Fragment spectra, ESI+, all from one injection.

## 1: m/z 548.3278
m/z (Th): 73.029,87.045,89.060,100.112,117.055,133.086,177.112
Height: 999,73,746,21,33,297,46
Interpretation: Ion C23H50NO13+, likely [M+NH4]+ of C23H46O13; structure open. Class: Carboxylic acids and derivatives. (p = 0.88). Retention time: 4.8 min.
Chance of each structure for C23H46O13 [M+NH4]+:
O=COCCOCCOCCOCCOCCOCCOCCOCCOCCOCCOCCO (in silico) 20%
something else 80%
Assigned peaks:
177.112: C8H17O4+
133.086: C6H13O3+
89.060: C4H9O2+
87.045: C4H7O2+
73.029: C3H5O2+

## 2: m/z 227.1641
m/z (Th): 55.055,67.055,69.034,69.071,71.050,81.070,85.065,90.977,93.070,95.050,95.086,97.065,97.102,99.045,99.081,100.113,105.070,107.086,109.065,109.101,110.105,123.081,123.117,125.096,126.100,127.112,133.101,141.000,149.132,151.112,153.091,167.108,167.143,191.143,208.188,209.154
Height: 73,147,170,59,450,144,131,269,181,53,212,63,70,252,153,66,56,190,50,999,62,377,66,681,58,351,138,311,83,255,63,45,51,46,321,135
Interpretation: Ion C13H23O3+, likely [M+H]+ of C13H22O3; structure open. (p = 0.80). Retention time: 4.9 min.
Assigned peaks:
209.154: C13H21O2+ (loss of H2O)
191.143: C13H19O+ (loss of 2 H2O)
167.143: C11H19O+ (loss of C2H4O2)
167.108: C10H15O2+ (loss of C3H8O)
153.091: C9H13O2+ (loss of C4H10O)
151.112: C10H15O+ (loss of C3H8O2)
149.132: C11H17+ (loss of C2H6O3)
133.101: C10H13+ (loss of C3H10O3)
127.112: C8H15O+
125.096: C8H13O+
123.117: C9H15+
123.081: C8H11O+
109.101: C8H13+
109.065: C7H9O+
107.086: C8H11+
105.070: C8H9+
99.081: C6H11O+
99.045: C5H7O2+
97.102: C7H13+
97.065: C6H9O+
95.086: C7H11+
95.050: C6H7O+
93.070: C7H9+
85.065: C5H9O+
81.070: C6H9+
71.050: C4H7O+
69.071: C5H9+
69.034: C4H5O+
67.055: C5H7+
55.055: C4H7+

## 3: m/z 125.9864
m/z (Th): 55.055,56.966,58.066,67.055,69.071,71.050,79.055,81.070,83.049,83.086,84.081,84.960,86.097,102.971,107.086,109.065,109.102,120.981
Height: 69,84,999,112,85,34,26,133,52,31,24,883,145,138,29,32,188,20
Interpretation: Unassigned. Retention time: 4.9 min.

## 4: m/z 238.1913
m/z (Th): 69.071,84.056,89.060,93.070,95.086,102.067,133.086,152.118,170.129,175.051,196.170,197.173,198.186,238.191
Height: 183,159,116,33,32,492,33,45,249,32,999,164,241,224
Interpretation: Best ion formula, uncertain: C13H24N3O+. This spectrum alone may not be enough to confirm it. (p = 0.82). Retention time: 5.0 min.
Assigned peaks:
238.191: C13H24N3O+ (precursor)
198.186: C12H24NO+ (loss of CN2)
196.170: C12H22NO+ (loss of CH2N2)
170.129: C8H16N3O+ (loss of C5H8)
152.118: C8H14N3+ (loss of C5H10O)
102.067: C3H8N3O+
84.056: C3H6N3+
69.071: C5H9+

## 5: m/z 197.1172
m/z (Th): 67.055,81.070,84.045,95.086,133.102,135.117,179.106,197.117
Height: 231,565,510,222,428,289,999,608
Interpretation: Ion formula C11H17O3+; adduct and structure open. (p = 0.99). Retention time: 5.0 min.
Chance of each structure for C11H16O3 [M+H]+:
4,13-dioxabicyclo[8.2.1]tridec-2-en-5-one, O=C1CCCCC2CCC(C=CO1)O2 14%
Loliolide, CC1(C)CC(O)CC2(C)OC(=O)C=C12 9%
something else 77%
Assigned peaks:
197.117: C11H17O3+ (precursor)
135.117: C10H15+ (loss of CH2O3)
133.102: C10H13+ (loss of CH2O2 + H2O)
95.086: C7H11+
81.070: C6H9+
67.055: C5H7+

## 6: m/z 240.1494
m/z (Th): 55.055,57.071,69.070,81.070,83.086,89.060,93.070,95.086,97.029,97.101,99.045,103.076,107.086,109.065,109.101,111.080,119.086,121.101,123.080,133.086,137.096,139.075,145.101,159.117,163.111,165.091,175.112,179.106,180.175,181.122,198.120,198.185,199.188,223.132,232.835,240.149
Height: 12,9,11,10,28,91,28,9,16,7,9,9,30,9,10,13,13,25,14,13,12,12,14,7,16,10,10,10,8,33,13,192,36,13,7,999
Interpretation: By mass alone: 145.101 C11H13+, 121.101 C9H13+, 119.086 C9H11+, 109.101 C8H13+, 107.086 C8H11+, 93.070 C7H9+, 81.070 C6H9+. Retention time: 5.1 min.

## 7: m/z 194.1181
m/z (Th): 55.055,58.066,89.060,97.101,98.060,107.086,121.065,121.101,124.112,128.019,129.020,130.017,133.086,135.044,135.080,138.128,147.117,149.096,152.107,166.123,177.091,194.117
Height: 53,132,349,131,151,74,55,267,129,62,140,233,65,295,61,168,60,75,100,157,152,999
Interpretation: Best ion formula, uncertain: C11H16NO2+. This spectrum alone may not be enough to confirm it. (p = 0.60). Retention time: 5.1 min.
Assigned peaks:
194.117: C11H16NO2+ (precursor)
177.091: C11H13O2+ (loss of NH3)
166.123: C10H16NO+ (loss of CO)
152.107: C9H14NO+ (loss of C2H2O)
149.096: C10H13O+ (loss of CH3NO)
138.128: C9H16N+ (loss of C2O2)
135.080: C9H11O+ (loss of C2H5NO)
135.044: C8H7O2+ (loss of C3H9N)
124.112: C8H14N+ (loss of C3H2O2)
121.101: C9H13+ (loss of C2H3NO2)
121.065: C8H9O+ (loss of C3H7NO)
107.086: C8H11+ (loss of C3H5NO2)
98.060: C5H8NO+ (loss of C6H8O)
97.101: C7H13+ (loss of C4H3NO2)
58.066: C3H8N+
55.055: C4H7+

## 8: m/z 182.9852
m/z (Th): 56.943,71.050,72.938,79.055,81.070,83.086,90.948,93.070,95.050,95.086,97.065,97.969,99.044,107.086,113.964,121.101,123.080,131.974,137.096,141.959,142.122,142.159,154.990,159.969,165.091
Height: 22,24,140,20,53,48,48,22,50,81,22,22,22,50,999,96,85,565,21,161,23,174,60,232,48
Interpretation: Reads as inorganic or metal-containing ion. This scan alone may not settle the call. (p = 0.78). Retention time: 5.1 min.

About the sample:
Source given for the study: Water
Study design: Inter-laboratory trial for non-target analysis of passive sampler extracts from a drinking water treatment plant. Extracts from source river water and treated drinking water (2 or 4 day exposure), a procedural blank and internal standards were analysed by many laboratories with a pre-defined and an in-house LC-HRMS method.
Sample metadata: method: in-house method, reversed-phase LC-HRMS; material: river water passive sampler extract
